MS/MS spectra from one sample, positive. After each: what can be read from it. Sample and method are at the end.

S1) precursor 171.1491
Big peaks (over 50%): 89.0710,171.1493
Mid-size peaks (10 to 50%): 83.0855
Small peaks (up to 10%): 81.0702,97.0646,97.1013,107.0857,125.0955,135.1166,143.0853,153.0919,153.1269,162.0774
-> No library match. Formula: undetermined. Low-mass fragments fit 97.1013 C7H13+, 89.0710 C3H9N2O+, 83.0855 C6H11+. Retention 3 s.

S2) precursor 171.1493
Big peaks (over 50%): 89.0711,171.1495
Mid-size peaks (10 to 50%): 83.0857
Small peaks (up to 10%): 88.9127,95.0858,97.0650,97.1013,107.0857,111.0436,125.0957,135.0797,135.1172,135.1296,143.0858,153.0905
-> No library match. Formula: undetermined. Low-mass fragments fit 97.1013 C7H13+, 89.0711 C3H9N2O+, 83.0857 C6H11+. Retention 14 s.

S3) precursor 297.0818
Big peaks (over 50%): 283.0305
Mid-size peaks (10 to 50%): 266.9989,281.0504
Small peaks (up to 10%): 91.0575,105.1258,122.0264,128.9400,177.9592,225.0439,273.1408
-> Probably not a sample metabolite as such: iron adduct ion, FeC10H25O4S+. Retention 15 s.

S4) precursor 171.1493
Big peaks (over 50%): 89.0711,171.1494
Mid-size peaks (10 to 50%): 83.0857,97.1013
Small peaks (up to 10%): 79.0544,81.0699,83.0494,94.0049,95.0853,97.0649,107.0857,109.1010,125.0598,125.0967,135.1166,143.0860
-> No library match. Formula: undetermined. Low-mass fragments fit 97.1013 C7H13+, 89.0711 C3H9N2O+, 83.0857 C6H11+. Retention 20 s.

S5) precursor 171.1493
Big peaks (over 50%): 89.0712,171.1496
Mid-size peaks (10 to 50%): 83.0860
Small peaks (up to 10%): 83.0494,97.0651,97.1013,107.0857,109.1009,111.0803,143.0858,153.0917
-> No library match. Formula: undetermined. Low-mass fragments fit 97.1013 C7H13+, 97.0651 C6H9O+, 89.0712 C3H9N2O+, 83.0860 C6H11+. Retention 25 s.

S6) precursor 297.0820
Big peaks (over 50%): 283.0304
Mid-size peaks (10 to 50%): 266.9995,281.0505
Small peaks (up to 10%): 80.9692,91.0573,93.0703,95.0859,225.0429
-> Probably not a sample metabolite as such: iron adduct ion, FeC10H25O4S+. Retention 26 s.

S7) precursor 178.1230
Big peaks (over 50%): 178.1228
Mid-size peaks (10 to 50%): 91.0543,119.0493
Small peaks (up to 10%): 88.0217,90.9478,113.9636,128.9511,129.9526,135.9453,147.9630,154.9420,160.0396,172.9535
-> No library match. Formula: undetermined. Low-mass fragments fit 91.0543 C7H7+. Often a marker: 91.0543 (benzyl or tropylium); isomers are possible. Retention 30 s.

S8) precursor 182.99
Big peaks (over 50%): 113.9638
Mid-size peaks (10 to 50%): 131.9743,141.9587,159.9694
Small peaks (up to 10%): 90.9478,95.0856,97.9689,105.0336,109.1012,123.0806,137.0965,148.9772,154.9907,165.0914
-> Reads as inorganic or metal-containing ion. Retention 32 s.

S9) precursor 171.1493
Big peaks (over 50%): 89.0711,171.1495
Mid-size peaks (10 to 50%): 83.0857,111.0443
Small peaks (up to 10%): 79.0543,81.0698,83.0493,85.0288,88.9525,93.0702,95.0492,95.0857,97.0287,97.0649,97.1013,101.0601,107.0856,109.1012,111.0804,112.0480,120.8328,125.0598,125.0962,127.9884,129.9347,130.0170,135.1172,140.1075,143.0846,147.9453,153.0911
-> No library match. Formula: undetermined. Low-mass fragments fit 125.0962 C8H13O+, 111.0804 C7H11O+, 97.0649 C6H9O+, 89.0711 C3H9N2O+, 83.0857 C6H11+, 83.0493 C5H7O+. Retention 39 s.

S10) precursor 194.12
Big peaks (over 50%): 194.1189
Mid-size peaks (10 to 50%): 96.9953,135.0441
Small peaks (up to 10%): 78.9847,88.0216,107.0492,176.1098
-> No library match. Formula: undetermined. Retention 39 s.

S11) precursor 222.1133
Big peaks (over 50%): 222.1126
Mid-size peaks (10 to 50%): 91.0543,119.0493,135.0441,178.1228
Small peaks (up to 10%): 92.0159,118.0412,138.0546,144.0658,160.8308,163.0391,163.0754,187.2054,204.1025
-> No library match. Formula: undetermined. Low-mass fragments fit 91.0543 C7H7+. Often a marker: 91.0543 (benzyl or tropylium); isomers are possible. Retention 52 s.

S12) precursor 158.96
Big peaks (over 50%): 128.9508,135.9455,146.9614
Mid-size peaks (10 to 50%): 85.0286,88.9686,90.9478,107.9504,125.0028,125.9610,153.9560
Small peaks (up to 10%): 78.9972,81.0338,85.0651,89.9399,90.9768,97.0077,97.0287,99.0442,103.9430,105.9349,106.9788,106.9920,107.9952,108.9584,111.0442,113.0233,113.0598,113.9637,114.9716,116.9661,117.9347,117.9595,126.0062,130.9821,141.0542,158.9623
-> Reads as inorganic or metal-containing ion. Retention 55 s.

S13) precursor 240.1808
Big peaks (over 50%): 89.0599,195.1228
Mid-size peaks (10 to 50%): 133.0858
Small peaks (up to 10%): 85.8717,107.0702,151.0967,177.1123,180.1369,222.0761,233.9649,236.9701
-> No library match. Formula: undetermined. Retention 57 s.

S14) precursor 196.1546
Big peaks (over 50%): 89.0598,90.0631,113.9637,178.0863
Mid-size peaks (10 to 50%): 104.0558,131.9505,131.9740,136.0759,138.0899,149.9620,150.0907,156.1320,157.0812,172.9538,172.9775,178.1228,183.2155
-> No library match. Formula: undetermined. Retention 59 s.

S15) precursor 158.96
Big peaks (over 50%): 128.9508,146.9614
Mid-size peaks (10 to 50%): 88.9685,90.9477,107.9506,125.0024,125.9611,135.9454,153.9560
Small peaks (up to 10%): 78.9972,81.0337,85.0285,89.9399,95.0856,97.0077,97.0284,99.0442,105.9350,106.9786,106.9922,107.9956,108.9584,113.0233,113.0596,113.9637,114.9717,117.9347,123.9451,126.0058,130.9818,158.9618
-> Reads as inorganic or metal-containing ion. Retention 60 s.

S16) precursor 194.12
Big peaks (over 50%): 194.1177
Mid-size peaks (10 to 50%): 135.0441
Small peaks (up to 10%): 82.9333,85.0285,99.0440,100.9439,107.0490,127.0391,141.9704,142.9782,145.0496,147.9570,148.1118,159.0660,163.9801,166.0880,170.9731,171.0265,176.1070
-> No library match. Formula: undetermined. Retention 61 s.

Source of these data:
Source given for the study: environmental samples
MS platform: Q Exactive
Preparation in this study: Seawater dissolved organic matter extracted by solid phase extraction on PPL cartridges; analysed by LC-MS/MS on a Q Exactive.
Run details: setting: coral reef; extract: PPL solid phase extraction; material: coral reef seawater dissolved organic matter
Dataset: Coral Reef DOM - HRAMP
Repository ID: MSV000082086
